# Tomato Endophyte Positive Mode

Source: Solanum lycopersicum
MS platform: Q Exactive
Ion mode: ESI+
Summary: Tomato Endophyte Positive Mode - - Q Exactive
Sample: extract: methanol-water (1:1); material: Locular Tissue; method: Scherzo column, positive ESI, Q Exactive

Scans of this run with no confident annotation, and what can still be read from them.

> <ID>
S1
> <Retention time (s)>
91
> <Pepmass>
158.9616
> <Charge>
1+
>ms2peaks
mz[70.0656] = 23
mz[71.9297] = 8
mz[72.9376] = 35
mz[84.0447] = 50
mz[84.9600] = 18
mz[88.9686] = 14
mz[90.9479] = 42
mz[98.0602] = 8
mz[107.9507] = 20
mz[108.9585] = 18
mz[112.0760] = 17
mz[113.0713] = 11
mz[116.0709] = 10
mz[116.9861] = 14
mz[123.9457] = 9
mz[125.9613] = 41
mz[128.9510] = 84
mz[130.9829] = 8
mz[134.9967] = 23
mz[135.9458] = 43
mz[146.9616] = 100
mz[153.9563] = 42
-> Likely inorganic or metal-containing ion.

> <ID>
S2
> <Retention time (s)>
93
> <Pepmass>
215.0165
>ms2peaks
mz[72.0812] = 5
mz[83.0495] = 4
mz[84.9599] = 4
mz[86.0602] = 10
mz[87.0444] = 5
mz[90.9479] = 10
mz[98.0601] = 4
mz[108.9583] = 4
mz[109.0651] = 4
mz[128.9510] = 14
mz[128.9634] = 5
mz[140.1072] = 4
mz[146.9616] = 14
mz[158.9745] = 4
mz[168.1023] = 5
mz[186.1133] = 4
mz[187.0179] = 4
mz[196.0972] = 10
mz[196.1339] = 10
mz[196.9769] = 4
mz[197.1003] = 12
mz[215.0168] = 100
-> Likely inorganic or metal-containing ion. This scan alone may not settle the call.

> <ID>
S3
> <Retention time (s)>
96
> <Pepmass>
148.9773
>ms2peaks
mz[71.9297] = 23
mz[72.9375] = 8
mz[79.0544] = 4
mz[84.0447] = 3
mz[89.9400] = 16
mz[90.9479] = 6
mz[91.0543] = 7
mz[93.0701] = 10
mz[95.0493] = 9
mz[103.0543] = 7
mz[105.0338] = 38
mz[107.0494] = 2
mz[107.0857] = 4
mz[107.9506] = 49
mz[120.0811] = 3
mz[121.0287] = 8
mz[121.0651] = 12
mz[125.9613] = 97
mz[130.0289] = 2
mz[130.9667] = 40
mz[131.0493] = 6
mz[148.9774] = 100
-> Probably not a sample metabolite as such: iron adduct ion, FeC2H7NO3+.

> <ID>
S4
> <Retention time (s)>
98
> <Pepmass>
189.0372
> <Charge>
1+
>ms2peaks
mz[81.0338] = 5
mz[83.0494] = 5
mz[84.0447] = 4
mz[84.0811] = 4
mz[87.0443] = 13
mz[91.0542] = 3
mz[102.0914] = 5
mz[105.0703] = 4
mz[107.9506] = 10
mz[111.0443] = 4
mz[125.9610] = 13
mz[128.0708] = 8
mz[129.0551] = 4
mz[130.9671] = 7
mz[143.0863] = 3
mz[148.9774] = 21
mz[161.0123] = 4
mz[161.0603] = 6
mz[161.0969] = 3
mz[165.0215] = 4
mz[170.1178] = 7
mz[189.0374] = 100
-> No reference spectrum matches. Formula: undetermined. By mass alone: 91.0542 C7H7+, 87.0443 C4H7O2+, 84.0447 C4H6NO+. Often a marker: 91.0542 (benzyl or tropylium), 84.0447 (glutamate or glutamine fragment); isomers are possible.

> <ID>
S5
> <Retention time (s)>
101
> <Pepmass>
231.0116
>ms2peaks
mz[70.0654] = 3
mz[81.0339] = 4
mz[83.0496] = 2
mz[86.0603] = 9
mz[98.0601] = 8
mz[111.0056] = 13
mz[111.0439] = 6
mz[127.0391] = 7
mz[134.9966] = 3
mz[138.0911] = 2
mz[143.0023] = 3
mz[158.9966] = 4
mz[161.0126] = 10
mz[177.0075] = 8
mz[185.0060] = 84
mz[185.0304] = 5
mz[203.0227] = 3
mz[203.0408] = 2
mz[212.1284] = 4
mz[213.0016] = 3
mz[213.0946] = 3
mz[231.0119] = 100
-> Tentatively Hydroxycitric acid, O=C(O)CC(O)(C(=O)O)C(O)C(=O)O (C6H8O8, [M+Na]+).
Fragment ions: 111.0056 C3H4NaO3+; 185.0060 C5H6NaO6+; 231.0119 C6H8NaO8+ precursor
Ranked candidates for C6H8O8 [M+Na]+: Hydroxycitric acid, O=C(O)CC(O)(C(=O)O)C(O)C(=O)O (58%); (2,3-diformyloxy-2,3-dihydroxypropyl) formate, O=COCC(O)(OC=O)C(O)OC=O (4%); something else (38%)

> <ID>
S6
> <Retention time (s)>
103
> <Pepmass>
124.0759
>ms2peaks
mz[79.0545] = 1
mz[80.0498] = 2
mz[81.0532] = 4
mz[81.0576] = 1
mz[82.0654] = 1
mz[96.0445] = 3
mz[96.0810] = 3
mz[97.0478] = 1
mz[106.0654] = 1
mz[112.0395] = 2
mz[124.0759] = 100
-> Ion formula C7H10NO+; adduct and structure open.
Fragment ions: 79.0545 C6H7+; 80.0498 C5H6N+; 82.0654 C5H8N+; 96.0445 C5H6NO+; 96.0810 C6H10N+; 106.0654 C7H8N+; 124.0759 C7H10NO+ precursor

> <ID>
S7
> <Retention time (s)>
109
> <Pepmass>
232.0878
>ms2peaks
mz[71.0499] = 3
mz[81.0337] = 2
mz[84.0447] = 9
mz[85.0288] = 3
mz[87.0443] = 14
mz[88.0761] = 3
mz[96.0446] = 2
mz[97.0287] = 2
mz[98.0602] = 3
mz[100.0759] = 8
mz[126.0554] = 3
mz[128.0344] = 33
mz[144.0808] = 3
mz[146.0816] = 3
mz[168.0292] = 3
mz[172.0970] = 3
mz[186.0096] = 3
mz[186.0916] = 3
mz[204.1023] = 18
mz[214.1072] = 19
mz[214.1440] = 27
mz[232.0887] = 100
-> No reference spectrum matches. Formula: undetermined. By mass alone: 172.0970 C8H14NO3+, 144.0808 C10H10N+.

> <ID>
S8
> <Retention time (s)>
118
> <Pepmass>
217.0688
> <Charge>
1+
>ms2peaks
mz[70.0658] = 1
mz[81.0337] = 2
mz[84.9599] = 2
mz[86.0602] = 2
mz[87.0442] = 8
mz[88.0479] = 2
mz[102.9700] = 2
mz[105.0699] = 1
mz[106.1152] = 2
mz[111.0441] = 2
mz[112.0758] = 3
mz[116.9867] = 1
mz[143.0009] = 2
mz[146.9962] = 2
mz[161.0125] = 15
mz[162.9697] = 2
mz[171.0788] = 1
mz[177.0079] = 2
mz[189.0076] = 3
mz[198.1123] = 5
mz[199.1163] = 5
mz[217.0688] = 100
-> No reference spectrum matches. Formula: undetermined. By mass alone: 112.0758 C6H10NO+, 111.0441 C6H7O2+, 105.0699 C8H9+, 87.0442 C4H7O2+, 86.0602 C4H8NO+, 81.0337 C5H5O+, 70.0658 C4H8N+.

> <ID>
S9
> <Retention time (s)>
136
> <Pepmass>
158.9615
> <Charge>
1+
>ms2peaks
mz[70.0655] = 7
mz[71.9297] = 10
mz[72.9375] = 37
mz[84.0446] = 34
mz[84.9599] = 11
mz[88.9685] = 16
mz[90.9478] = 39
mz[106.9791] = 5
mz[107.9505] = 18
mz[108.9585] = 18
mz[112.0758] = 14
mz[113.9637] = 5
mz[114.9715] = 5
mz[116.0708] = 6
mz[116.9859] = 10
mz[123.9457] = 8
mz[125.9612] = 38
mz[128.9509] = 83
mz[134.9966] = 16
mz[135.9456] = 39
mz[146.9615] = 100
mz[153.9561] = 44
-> Likely inorganic or metal-containing ion.

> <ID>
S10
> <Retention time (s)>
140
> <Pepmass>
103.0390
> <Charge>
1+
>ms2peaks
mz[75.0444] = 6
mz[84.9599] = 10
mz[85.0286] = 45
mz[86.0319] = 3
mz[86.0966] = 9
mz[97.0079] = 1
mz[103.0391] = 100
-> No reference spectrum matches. Formula: undetermined. Losses from the precursor: H2O to 85.0286, CO to 75.0444. By mass alone: 85.0286 C4H5O2+, 75.0444 C3H7O2+.

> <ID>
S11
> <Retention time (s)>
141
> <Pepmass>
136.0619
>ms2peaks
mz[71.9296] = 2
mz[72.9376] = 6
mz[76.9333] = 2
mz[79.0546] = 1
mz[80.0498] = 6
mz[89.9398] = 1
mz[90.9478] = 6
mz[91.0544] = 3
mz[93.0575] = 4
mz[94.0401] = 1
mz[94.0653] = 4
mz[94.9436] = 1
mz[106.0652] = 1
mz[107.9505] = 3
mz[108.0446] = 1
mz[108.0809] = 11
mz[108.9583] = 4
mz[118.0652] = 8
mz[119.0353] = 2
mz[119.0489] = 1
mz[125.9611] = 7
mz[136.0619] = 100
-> Ion formula probably C5H6N5+.

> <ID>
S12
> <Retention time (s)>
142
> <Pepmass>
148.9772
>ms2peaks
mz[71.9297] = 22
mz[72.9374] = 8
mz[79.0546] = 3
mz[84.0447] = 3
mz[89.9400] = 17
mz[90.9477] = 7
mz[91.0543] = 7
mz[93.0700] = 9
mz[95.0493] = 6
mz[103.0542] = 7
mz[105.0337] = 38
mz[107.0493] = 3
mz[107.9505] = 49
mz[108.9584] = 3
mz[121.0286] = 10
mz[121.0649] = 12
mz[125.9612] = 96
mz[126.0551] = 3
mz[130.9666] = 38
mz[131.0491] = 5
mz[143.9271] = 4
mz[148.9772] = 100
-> Probably not a sample metabolite as such: iron adduct ion, FeC2H7NO3+.

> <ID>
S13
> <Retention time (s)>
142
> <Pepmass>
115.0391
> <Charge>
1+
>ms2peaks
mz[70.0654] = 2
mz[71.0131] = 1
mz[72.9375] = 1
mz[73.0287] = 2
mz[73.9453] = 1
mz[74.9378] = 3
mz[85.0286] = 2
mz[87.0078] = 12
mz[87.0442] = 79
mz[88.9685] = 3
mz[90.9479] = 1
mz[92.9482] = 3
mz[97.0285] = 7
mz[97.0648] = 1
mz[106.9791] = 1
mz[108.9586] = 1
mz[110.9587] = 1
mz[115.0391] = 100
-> Ion C5H7O3+, likely [M+H]+ of C5H6O3; structure open.
Fragment ions: 87.0078 C3H3O3+; 87.0442 C4H7O2+; 97.0285 C5H5O2+; 115.0391 C5H7O3+ precursor
Ranked candidates for C5H6O3 [M+H]+: 2,3-dihydro-1,4-dioxepin-5-one, O=C1C=COCCO1 (10%); 2H-pyran-4,5-diol, OC1=CCOC=C1O (3%); something else (87%)

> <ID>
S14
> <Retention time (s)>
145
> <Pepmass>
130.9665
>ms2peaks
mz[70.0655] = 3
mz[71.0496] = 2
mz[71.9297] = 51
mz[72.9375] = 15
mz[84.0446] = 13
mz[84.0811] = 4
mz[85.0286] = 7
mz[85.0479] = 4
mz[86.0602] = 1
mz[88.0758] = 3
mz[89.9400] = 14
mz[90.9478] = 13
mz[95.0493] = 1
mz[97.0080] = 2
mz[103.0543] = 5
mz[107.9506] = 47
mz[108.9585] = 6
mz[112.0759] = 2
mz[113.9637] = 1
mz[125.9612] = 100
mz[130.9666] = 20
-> Likely inorganic or metal-containing ion.

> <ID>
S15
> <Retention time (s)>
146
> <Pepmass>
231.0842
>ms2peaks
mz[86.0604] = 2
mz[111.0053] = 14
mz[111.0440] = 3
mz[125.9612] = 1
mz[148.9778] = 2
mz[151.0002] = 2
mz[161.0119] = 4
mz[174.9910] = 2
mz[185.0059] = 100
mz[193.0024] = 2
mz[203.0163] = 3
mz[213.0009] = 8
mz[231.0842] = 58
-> Ion formula C8H16NaO6+; adduct and structure open. This scan alone may not settle the call.

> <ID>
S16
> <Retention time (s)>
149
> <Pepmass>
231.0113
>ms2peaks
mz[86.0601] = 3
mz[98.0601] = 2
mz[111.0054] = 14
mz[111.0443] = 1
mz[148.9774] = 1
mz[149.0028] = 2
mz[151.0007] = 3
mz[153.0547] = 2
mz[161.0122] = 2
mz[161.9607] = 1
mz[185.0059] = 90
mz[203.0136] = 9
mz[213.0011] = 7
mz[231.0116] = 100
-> Tentatively Hydroxycitric acid, O=C(O)CC(O)(C(=O)O)C(O)C(=O)O (C6H8O8, [M+Na]+).
Fragment ions: 111.0054 C3H4NaO3+; 185.0059 C5H6NaO6+; 213.0011 C6H6NaO7+; 231.0116 C6H8NaO8+ precursor
Ranked candidates for C6H8O8 [M+Na]+: Hydroxycitric acid, O=C(O)CC(O)(C(=O)O)C(O)C(=O)O (59%); (2,3-diformyloxy-2,3-dihydroxypropyl) formate, O=COCC(O)(OC=O)C(O)OC=O (4%); something else (37%)

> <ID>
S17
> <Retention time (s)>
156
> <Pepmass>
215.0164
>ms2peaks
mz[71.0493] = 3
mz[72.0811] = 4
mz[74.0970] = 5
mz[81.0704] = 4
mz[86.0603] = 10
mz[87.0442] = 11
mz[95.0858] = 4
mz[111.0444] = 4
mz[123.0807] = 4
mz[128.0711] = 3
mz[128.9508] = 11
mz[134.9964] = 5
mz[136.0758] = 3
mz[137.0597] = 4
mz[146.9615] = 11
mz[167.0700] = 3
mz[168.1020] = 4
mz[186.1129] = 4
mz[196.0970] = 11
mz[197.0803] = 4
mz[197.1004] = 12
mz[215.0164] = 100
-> Likely inorganic or metal-containing ion. This scan alone may not settle the call.

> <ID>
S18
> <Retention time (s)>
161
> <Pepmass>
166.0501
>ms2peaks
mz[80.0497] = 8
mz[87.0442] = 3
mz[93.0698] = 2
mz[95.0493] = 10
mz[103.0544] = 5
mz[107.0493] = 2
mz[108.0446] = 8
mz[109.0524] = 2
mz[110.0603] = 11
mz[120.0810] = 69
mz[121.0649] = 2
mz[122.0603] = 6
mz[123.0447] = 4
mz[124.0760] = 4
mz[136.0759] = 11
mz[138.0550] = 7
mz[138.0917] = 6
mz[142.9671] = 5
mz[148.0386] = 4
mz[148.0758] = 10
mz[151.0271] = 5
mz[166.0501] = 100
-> Ion C8H8NO3+, likely [M+H]+ of C8H7NO3; structure open.

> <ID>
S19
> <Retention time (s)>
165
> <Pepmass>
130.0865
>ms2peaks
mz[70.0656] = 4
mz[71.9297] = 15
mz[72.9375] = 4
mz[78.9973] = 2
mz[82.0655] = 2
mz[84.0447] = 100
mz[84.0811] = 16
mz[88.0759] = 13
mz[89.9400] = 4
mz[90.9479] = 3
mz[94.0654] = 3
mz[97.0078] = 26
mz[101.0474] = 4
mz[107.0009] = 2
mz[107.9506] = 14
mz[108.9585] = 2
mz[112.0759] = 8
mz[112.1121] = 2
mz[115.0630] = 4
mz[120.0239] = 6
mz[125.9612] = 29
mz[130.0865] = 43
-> Ion C6H12NO2+, likely [M+H]+ of C6H11NO2; structure open.
Fragment ions: 70.0656 C4H8N+; 84.0447 C4H6NO+; 84.0811 C5H10N+; 88.0759 C4H10NO+; 112.0759 C6H10NO+; 130.0865 C6H12NO2+ precursor

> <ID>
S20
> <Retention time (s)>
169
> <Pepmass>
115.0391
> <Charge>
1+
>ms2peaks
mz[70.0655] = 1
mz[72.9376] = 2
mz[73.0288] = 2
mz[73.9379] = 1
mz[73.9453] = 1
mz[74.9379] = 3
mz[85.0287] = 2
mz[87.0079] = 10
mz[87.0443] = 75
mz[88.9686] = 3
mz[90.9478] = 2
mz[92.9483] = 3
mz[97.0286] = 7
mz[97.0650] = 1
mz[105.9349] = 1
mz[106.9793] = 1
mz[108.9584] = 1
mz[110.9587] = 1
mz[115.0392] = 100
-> Ion C5H7O3+, likely [M+H]+ of C5H6O3; structure open.
Fragment ions: 87.0079 C3H3O3+; 87.0443 C4H7O2+; 97.0286 C5H5O2+; 115.0392 C5H7O3+ precursor
Ranked candidates for C5H6O3 [M+H]+: 2,3-dihydro-1,4-dioxepin-5-one, O=C1C=COCCO1 (10%); 2H-pyran-4,5-diol, OC1=CCOC=C1O (3%); something else (87%)

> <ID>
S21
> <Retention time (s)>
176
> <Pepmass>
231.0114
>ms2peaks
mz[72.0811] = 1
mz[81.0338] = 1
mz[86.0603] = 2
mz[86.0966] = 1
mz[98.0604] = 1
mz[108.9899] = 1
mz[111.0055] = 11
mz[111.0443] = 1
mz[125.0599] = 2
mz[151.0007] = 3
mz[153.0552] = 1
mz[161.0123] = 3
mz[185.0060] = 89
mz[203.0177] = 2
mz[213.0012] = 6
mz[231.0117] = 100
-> Tentatively Hydroxycitric acid, O=C(O)CC(O)(C(=O)O)C(O)C(=O)O (C6H8O8, [M+Na]+).
Fragment ions: 111.0055 C3H4NaO3+; 185.0060 C5H6NaO6+; 213.0012 C6H6NaO7+; 231.0117 C6H8NaO8+ precursor
Ranked candidates for C6H8O8 [M+Na]+: Hydroxycitric acid, O=C(O)CC(O)(C(=O)O)C(O)C(=O)O (60%); (2,3-diformyloxy-2,3-dihydroxypropyl) formate, O=COCC(O)(OC=O)C(O)OC=O (4%); something else (36%)

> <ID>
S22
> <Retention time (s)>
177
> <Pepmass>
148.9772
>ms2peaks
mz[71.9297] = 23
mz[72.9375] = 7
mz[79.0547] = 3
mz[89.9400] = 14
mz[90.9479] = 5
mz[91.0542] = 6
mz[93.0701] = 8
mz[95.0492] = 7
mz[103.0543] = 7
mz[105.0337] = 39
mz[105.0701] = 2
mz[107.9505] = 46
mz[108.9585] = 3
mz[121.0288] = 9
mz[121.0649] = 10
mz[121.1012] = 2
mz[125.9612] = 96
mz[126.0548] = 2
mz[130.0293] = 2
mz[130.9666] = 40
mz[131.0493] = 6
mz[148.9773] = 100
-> Probably not a sample metabolite as such: iron adduct ion, FeC2H7NO3+.
